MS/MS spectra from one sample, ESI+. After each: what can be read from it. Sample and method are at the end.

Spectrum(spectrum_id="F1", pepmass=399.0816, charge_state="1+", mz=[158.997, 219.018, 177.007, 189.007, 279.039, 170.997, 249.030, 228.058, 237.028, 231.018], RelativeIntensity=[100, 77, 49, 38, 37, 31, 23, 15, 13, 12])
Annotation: Reads as metal adduct ion. Estimated probability 0.83. Retention time: 0.2 min.

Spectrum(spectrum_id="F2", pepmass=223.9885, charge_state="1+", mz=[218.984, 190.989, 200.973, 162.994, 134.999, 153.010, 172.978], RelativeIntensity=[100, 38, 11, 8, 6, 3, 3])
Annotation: Reads as metal adduct ion. Estimated probability 0.58. Retention time: 0.2 min.

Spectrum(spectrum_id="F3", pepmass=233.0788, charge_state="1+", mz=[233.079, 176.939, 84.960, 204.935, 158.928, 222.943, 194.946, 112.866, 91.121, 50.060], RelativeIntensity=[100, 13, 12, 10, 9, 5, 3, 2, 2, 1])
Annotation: Reads as inorganic or metal-containing ion. Estimated probability 0.80. Retention time: 0.2 min.

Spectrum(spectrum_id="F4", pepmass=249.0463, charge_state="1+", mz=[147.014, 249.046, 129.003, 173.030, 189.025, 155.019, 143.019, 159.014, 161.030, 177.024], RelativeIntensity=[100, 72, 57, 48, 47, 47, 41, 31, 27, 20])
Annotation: Losses from the precursor: C2H4O2 to 189.025. Retention time: 0.3 min.

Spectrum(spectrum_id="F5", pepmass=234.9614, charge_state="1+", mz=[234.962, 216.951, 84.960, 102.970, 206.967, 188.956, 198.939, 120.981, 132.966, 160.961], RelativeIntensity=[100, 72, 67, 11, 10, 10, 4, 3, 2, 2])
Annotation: Reads as inorganic or metal-containing ion. Estimated probability 0.80. Retention time: 0.2 min.

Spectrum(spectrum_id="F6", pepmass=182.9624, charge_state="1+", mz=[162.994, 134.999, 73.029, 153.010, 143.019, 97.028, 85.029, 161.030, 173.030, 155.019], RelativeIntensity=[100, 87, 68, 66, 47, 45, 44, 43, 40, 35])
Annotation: Not annotated. Retention time: 0.2 min.

Spectrum(spectrum_id="F7", pepmass=162.0762, charge_state="1+", mz=[103.039, 60.081, 134.036, 85.029, 162.077, 157.035, 102.091, 72.045, 152.047, 84.045], RelativeIntensity=[100, 62, 46, 36, 34, 28, 24, 20, 18, 18], ann=["C4H7O3+ loss of C2H5NO", "C3H10N+ loss of C3H2O4", "", "C4H5O2+ loss of C2H7NO2", "C6H12NO4+ (precursor)", "", "", "C3H6NO+ loss of C3H6O3", "", "C4H6NO+ loss of C2H6O3"])
Annotation: The ion is C6H12NO4+. Estimated probability 0.99. Retention time: 0.3 min.
Possible structures for C6H13NO5 [M+H-H2O]+ (probability): 26% Glucosamine, NC1C(O)OC(CO)C(O)C1O; 4% 3-amino-3-deoxy-glucopyranose, NC1C(O)C(O)OC(CO)C1O; 3% 2-amino-3,4,5,6-tetrahydroxyhexanal, NC(C=O)C(O)C(O)C(O)CO; 67% none of these

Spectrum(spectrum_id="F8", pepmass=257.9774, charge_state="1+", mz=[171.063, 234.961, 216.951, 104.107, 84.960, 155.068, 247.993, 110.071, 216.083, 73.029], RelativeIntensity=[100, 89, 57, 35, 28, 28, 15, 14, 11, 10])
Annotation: Reads as inorganic or metal-containing ion. A better scan would help confirm this. Estimated probability 0.78. Retention time: 0.3 min.

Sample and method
Organism or sample type: Homo sapiens
Instrument: Q Exactive
Preparation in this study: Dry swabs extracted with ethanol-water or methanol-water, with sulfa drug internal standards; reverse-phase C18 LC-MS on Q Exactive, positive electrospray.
Clinical group: Staphylococcus aureus device infection
Treatment: bacteriophage therapy with antibiotics
Time: day 33
Extract: ethanol-water (1:1)
Method: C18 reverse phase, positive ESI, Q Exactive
Material: skin swab
Dataset: Bacteriophage
Accession: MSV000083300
